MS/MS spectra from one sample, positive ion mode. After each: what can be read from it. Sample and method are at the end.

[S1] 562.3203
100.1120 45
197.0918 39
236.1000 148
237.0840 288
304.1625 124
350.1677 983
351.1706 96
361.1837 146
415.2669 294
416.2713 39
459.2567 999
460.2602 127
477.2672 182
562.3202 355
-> C26H45N5NaO7+; most likely C26H45N5O7 as [M+Na]+. No structure assigned. Elutes at 3.8 min.
Peaks: 100.1120 = C6H14N+ | 236.1000 = C9H15N3NaO3+ | 237.0840 = C9H14N2NaO4+ | 304.1625 = C14H23N3NaO3+ | 361.1837 = C16H26N4NaO4+ | 459.2567 = C22H36N4NaO5+ | 477.2672 = C22H38N4NaO6+ (loss of C4H7NO) | 562.3202 = C26H45N5NaO7+ precursor

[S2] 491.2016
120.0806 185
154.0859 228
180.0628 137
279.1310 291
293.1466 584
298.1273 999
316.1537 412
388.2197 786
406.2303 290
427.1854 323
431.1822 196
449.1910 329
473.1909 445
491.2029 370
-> Ion formula probably C24H31N2O9+. Elutes at 3.8 min.
Peaks: 120.0806 = C8H10N+ | 154.0859 = C8H12NO2+ | 298.1273 = C14H20NO6+ | 316.1537 = C18H22NO4+ | 427.1854 = C23H27N2O6+ (loss of CH2O2 + H2O) | 449.1910 = C22H29N2O8+ (loss of C2H2O) | 473.1909 = C24H29N2O8+ (loss of H2O) | 491.2029 = C24H31N2O9+ precursor

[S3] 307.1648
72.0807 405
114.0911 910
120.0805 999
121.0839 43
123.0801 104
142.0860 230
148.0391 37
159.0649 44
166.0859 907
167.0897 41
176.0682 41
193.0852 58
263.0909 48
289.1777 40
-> [M+H]+ of C16H22N2O4; a weak lead is Acetyl-valyl-phenylalanine, CC(=O)NC(C(=O)NC(Cc1ccccc1)C(=O)O)C(C)C or something close to it. Elutes at 3.8 min.
Chance of each structure for C16H22N2O4 [M+H]+: Acetyl-valyl-phenylalanine, CC(=O)NC(C(=O)NC(Cc1ccccc1)C(=O)O)C(C)C: 54% | none of these: 46%
Peaks: 72.0807 = C4H10N+ | 114.0911 = C6H12NO+ | 120.0805 = C8H10N+ | 123.0801 = C8H11O+ | 142.0860 = C7H12NO2+ | 159.0649 = C7H11O4+ | 166.0859 = C9H12NO2+ | 193.0852 = C11H13O3+

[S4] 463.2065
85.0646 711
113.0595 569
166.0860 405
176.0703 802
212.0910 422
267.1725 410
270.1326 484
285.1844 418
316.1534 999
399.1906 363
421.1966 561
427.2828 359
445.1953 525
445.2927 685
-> Losses from the precursor: H2O to 445.1953, C2H2O to 421.1966, CH2O2 + H2O to 399.1906. Candidate ion formulas, none certain: C23H31N2O8+, score 0.72. The first would be C23H30N2O8 as [M+H]+. Under C23H31N2O8+: main product ions: 445.1953 C23H29N2O7+, 421.1966 C21H29N2O7+, 399.1906 C22H27N2O5+, 316.1534 C18H22NO4+, 285.1844 C19H25O2+, 270.1326 C13H20NO5+, 212.0910 C10H14NO4+, 176.0703 C10H10NO2+, 166.0860 C9H12NO2+, 113.0595 C6H9O2+, 85.0646 C5H9O+. Elutes at 3.9 min.

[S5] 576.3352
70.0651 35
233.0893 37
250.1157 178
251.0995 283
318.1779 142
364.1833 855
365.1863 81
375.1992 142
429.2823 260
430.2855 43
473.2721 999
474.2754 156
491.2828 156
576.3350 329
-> C27H47N5NaO7+; most likely C27H47N5O7 as [M+Na]+. No structure assigned. Elutes at 3.9 min.
Peaks: 250.1157 = C10H17N3NaO3+ | 251.0995 = C10H16N2NaO4+ | 318.1779 = C15H25N3NaO3+ | 375.1992 = C17H28N4NaO4+ | 473.2721 = C23H38N4NaO5+ | 491.2828 = C23H40N4NaO6+ (loss of C4H7NO) | 576.3350 = C27H47N5NaO7+ precursor

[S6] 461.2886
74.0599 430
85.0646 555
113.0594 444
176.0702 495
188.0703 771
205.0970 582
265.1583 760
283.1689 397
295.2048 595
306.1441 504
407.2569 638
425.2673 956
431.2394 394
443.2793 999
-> Losses from the precursor: H2O to 443.2793, 2 H2O to 425.2673, 3 H2O to 407.2569. By mass alone: 113.0594 C6H9O2+, 85.0646 C5H9O+, 74.0599 C3H8NO+. Elutes at 3.9 min.

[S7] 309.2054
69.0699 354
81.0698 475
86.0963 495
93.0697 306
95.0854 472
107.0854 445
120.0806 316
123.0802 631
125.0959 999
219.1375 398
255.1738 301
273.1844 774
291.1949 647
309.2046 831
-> Losses from the precursor: H2O to 291.1949, 2 H2O to 273.1844, 3 H2O to 255.1738. By mass alone: 125.0959 C8H13O+, 123.0802 C8H11O+, 120.0806 C8H10N+, 107.0854 C8H11+, 95.0854 C7H11+, 93.0697 C7H9+, 86.0963 C5H12N+, 81.0698 C6H9+, 69.0699 C5H9+. Possible markers: 120.0806 (phenylalanine immonium), 86.0963 (leucine or isoleucine immonium). Elutes at 3.9 min.

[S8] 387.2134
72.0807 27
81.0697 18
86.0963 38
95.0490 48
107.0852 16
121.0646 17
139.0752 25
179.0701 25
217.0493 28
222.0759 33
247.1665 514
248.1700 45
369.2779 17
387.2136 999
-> C21H32NaO5+; most likely C21H32O5 as [M+Na]+. No structure assigned. A better scan would help confirm this. Elutes at 3.9 min.
Peaks: 95.0490 = C6H7O+ | 139.0752 = C8H11O2+ | 179.0701 = C10H11O3+ | 247.1665 = C14H24NaO2+ | 387.2136 = C21H32NaO5+ precursor

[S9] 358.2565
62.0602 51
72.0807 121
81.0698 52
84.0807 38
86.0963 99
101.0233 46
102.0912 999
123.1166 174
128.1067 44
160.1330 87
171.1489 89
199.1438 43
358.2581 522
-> Ion formula probably C19H36NO5+. Elutes at 3.9 min.
Chance of each structure for C19H35NO5 [M+H]+: CCCCOC(=O)CCC(=O)OC1CC(C)(C)N(CCO)C(C)(C)C1 (in silico): 12% | none of these: 88%
Peaks: 62.0602 = C2H8NO+ | 72.0807 = C4H10N+ | 81.0698 = C6H9+ | 86.0963 = C5H12N+ | 101.0233 = C4H5O3+ | 102.0912 = C5H12NO+ | 123.1166 = C9H15+ | 128.1067 = C7H14NO+ | 160.1330 = C8H18NO2+ | 358.2581 = C19H36NO5+ precursor

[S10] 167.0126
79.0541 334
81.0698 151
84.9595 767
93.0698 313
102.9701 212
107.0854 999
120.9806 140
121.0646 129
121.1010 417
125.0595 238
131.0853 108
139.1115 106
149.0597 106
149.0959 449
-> Probably not a sample metabolite as such: calcium adduct ion, CaC5H7N2O2+. A better scan would help confirm this. Elutes at 3.9 min.

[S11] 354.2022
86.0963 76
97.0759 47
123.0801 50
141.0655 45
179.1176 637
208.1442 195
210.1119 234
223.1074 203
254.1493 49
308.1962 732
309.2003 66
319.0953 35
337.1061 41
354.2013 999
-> Losses from the precursor: CH2O2 to 308.1962, C6H10O4 to 208.1442. Candidate ion formulas, none certain: C17H28N3O5+, score 0.55. The first would be C17H27N3O5 as [M+H]+. Under C17H28N3O5+: main product ions: 308.1962 C16H26N3O3+, 254.1493 C12H20N3O3+, 223.1074 C11H15N2O3+, 210.1119 C11H16NO3+, 208.1442 C11H18N3O+, 179.1176 C10H15N2O+, 141.0655 C6H9N2O2+, 123.0801 C8H11O+, 97.0759 C5H9N2+, 86.0963 C5H12N+. Elutes at 4.0 min.

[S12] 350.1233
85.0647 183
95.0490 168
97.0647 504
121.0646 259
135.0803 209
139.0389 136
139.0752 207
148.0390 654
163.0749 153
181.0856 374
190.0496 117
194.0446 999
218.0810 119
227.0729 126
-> C17H20NO7+; most likely C17H19NO7 as [M+H]+. No structure assigned. A better scan would help confirm this. Elutes at 4.0 min.
Peaks: 85.0647 = C5H9O+ | 95.0490 = C6H7O+ | 97.0647 = C6H9O+ | 121.0646 = C8H9O+ | 135.0803 = C9H11O+ | 139.0389 = C7H7O3+ | 139.0752 = C8H11O2+ | 148.0390 = C8H6NO2+ | 163.0749 = C10H11O2+ | 181.0856 = C10H13O3+ | 190.0496 = C10H8NO3+ | 194.0446 = C9H8NO4+ | 218.0810 = C12H12NO3+

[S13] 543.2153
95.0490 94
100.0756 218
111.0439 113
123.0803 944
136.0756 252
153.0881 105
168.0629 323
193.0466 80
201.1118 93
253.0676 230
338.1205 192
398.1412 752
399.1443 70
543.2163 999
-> C22H36N2NaO12+; most likely C22H36N2O12 as [M+Na]+. No structure assigned. Another ion of the same compound would help confirm this. Elutes at 4.0 min.
Peaks: 95.0490 = C6H7O+ | 100.0756 = C5H10NO+ | 111.0439 = C6H7O2+ | 123.0803 = C8H11O+ | 136.0756 = C8H10NO+ | 153.0881 = C7H14NaO2+ | 168.0629 = C6H11NNaO3+ | 193.0466 = C8H10NaO4+ | 201.1118 = C10H17O4+ | 253.0676 = C10H14NaO6+ | 338.1205 = C14H21NNaO7+ | 398.1412 = C16H25NNaO9+ | 543.2163 = C22H36N2NaO12+ precursor

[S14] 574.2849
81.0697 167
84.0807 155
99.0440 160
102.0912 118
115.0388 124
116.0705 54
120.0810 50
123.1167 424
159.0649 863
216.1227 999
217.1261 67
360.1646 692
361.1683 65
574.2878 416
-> Ion formula probably C27H44NO12+. Elutes at 4.0 min.
Peaks: 81.0697 = C6H9+ | 84.0807 = C5H10N+ | 99.0440 = C5H7O2+ | 102.0912 = C5H12NO+ | 115.0388 = C5H7O3+ | 116.0705 = C5H10NO2+ | 120.0810 = C8H10N+ | 123.1167 = C9H15+ | 159.0649 = C7H11O4+ | 216.1227 = C10H18NO4+ | 360.1646 = C16H26NO8+ | 574.2878 = C27H44NO12+ precursor

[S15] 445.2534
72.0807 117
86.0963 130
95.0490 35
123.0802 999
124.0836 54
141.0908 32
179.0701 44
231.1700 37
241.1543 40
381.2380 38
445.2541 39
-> Ion formula probably C21H37N2O8+. Another ion of the same compound would help confirm this. Elutes at 4.0 min.
Peaks: 72.0807 = C4H10N+ | 86.0963 = C5H12N+ | 123.0802 = C8H11O+ | 179.0701 = C10H11O3+ | 241.1543 = C12H21N2O3+ | 445.2541 = C21H37N2O8+ precursor

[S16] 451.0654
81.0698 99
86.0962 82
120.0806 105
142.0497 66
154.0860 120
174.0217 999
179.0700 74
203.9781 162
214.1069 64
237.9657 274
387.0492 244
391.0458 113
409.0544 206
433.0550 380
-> Losses from the precursor: H2O to 433.0550, C2H2O to 409.0544, CH2O2 + H2O to 387.0492. By mass alone: 154.0860 C8H12NO2+, 142.0497 C6H8NO3+, 120.0806 C8H10N+, 86.0962 C5H12N+, 81.0698 C6H9+. Elutes at 4.0 min.

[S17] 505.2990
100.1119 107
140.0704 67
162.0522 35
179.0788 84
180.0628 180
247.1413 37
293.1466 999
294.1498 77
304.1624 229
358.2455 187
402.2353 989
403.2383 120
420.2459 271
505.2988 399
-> C24H42N4NaO6+; most likely C24H42N4O6 as [M+Na]+. No structure assigned. Elutes at 4.0 min.
Chance of each structure for C24H42N4O6 [M+Na]+: CCC(C)C(NC(=O)C1CCCN1C(C)=O)C(=O)N(C)C(C(=O)N(C)C(C)C(=O)O)C(C)CC (in silico): 13% | none of these: 87%
Peaks: 100.1119 = C6H14N+ | 140.0704 = C7H10NO2+ | 179.0788 = C7H12N2NaO2+ | 180.0628 = C7H11NNaO3+ | 293.1466 = C13H22N2NaO4+ | 304.1624 = C14H23N3NaO3+ | 358.2455 = C19H33N3NaO2+ | 402.2353 = C20H33N3NaO4+ | 420.2459 = C20H35N3NaO5+ (loss of C4H7NO) | 505.2988 = C24H42N4NaO6+ precursor

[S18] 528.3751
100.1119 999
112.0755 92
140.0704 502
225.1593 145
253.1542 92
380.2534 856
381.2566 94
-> Ion formula probably C26H50N5O6+. Elutes at 4.0 min.
Peaks: 100.1119 = C6H14N+ | 112.0755 = C6H10NO+ | 140.0704 = C7H10NO2+ | 225.1593 = C12H21N2O2+ | 253.1542 = C13H21N2O3+ | 380.2534 = C20H34N3O4+

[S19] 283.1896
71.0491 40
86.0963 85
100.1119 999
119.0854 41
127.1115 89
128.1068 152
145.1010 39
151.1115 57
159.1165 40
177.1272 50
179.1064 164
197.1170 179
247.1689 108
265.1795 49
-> Ion formula C16H27O4+; adduct and structure open. A better scan would help confirm this. Much of the strong signal is not assigned to this ion. Elutes at 4.0 min.

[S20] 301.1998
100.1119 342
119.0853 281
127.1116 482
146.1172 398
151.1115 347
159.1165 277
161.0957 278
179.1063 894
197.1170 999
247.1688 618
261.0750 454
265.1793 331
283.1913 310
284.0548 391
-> Losses from the precursor: 2 H2O to 265.1793, 3 H2O to 247.1688. By mass alone: 159.1165 C12H15+, 151.1115 C10H15O+, 127.1116 C8H15O+, 119.0853 C9H11+, 100.1119 C6H14N+. Elutes at 4.0 min.

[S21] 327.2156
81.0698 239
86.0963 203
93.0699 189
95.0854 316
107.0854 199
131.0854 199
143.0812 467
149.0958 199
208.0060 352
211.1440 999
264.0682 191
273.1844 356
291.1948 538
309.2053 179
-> Losses from the precursor: H2O to 309.2053, 2 H2O to 291.1948, 3 H2O to 273.1844. By mass alone: 149.0958 C10H13O+, 131.0854 C10H11+, 107.0854 C8H11+, 95.0854 C7H11+, 93.0699 C7H9+, 86.0963 C5H12N+, 81.0698 C6H9+. Possible markers: 86.0963 (leucine or isoleucine immonium). Elutes at 4.1 min.

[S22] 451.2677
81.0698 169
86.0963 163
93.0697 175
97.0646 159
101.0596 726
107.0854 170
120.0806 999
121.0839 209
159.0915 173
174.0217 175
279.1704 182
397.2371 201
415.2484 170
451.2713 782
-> Losses from the precursor: 3 H2O to 397.2371. By mass alone: 159.0915 C10H11N2+, 120.0806 C8H10N+, 107.0854 C8H11+, 101.0596 C5H9O2+, 97.0646 C6H9O+, 93.0697 C7H9+, 86.0963 C5H12N+, 81.0698 C6H9+. Possible markers: 159.0915 (tryptophan immonium), 120.0806 (phenylalanine immonium), 86.0963 (leucine or isoleucine immonium). Elutes at 4.1 min.

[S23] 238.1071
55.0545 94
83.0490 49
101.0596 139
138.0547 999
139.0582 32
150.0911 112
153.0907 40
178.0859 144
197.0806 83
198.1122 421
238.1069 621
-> C12H16NO4+; most likely C12H16NO4 as [M]+. No structure assigned. Elutes at 4.1 min.
Chance of each structure for C12H16NO4 [M]+: COC(=O)c1ccc[n+](CCCCC(=O)O)c1 (in silico): 12% | none of these: 88%
Peaks: 55.0545 = C4H7+ | 83.0490 = C5H7O+ | 101.0596 = C5H9O2+ | 138.0547 = C7H8NO2+ | 150.0911 = C9H12NO+ (loss of C3H4O3) | 153.0907 = C9H13O2+ (loss of C3H3NO2) | 178.0859 = C10H12NO2+ (loss of C2H4O2) | 197.0806 = C10H13O4+ (loss of C2H3N) | 238.1069 = C12H16NO4+ precursor

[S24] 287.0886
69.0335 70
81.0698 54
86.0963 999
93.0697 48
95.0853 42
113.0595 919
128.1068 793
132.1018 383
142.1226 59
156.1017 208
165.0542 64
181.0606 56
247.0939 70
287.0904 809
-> By mass alone: 156.1017 C8H14NO2+, 142.1226 C8H16NO+, 132.1018 C6H14NO2+, 128.1068 C7H14NO+, 113.0595 C6H9O2+, 86.0963 C5H12N+, 81.0698 C6H9+, 69.0335 C4H5O+. Possible markers: 86.0963 (leucine or isoleucine immonium). Elutes at 4.1 min.

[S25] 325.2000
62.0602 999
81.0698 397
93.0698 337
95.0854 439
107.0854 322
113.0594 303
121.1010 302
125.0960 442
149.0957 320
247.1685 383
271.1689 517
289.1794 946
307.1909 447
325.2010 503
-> Losses from the precursor: 2 H2O to 289.1794, 3 H2O to 271.1689. By mass alone: 149.0957 C10H13O+, 125.0960 C8H13O+, 121.1010 C9H13+, 113.0594 C6H9O2+, 107.0854 C8H11+, 95.0854 C7H11+, 93.0698 C7H9+, 81.0698 C6H9+, 62.0602 C2H8NO+. Elutes at 4.2 min.

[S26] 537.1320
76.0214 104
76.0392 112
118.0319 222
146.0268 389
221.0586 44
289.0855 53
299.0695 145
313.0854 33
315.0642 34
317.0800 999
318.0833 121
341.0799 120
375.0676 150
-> Ion formula probably C27H25N2O8S+. Elutes at 4.2 min.
Peaks: 76.0214 = C2H6NS+ | 76.0392 = C2H6NO2+ | 118.0319 = C4H8NOS+ | 146.0268 = C5H8NO2S+ | 375.0676 = C22H15O4S+

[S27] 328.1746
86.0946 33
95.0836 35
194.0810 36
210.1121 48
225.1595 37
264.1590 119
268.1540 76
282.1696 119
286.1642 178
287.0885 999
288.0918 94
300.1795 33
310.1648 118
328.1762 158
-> Ion formula probably C16H26NO6+. Much of the strong signal is not assigned to this ion. Elutes at 4.2 min.

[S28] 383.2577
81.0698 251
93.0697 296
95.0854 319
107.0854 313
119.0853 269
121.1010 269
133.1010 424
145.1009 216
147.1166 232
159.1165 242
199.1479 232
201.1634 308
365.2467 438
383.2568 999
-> Losses from the precursor: H2O to 365.2467. By mass alone: 159.1165 C12H15+, 147.1166 C11H15+, 145.1009 C11H13+, 133.1010 C10H13+, 121.1010 C9H13+, 119.0853 C9H11+, 107.0854 C8H11+, 95.0854 C7H11+, 93.0697 C7H9+, 81.0698 C6H9+. Elutes at 4.2 min.

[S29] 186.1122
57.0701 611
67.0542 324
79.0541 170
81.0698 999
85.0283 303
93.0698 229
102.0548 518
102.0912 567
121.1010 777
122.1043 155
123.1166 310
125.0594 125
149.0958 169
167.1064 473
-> C9H16NO3+; most likely C9H15NO3 as [M+H]+. No structure assigned. Elutes at 4.2 min.
Chance of each structure for C9H15NO3 [M+H]+: CC(=O)CC(=O)NC(=O)CC(C)C (in silico): 7% | 2-methyl-N-(3-oxobutanoyl)butanamide, CCC(C)C(=O)NC(=O)CC(C)=O: 6% | N-(3-oxobutanoyl)pentanamide, CCCCC(=O)NC(=O)CC(C)=O: 4% | none of these: 83%
Peaks: 57.0701 = C4H9+ | 67.0542 = C5H7+ | 79.0541 = C6H7+ | 81.0698 = C6H9+ | 85.0283 = C4H5O2+ | 93.0698 = C7H9+ (loss of C2H7NO3) | 102.0548 = C4H8NO2+ (loss of C5H8O) | 102.0912 = C5H12NO+ (loss of C4H4O2) | 125.0594 = C7H9O2+ (loss of C2H7NO)

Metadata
Source: Alternaria
Acquired on: Q Exactive
Study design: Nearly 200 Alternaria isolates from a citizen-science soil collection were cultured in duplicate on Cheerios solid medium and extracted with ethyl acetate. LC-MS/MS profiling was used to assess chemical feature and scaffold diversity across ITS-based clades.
Material: fungal culture extract
Extract: ethyl acetate
Time: 3 weeks
Method: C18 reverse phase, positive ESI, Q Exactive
Study: Chemical and Genetic Fungal Diversity
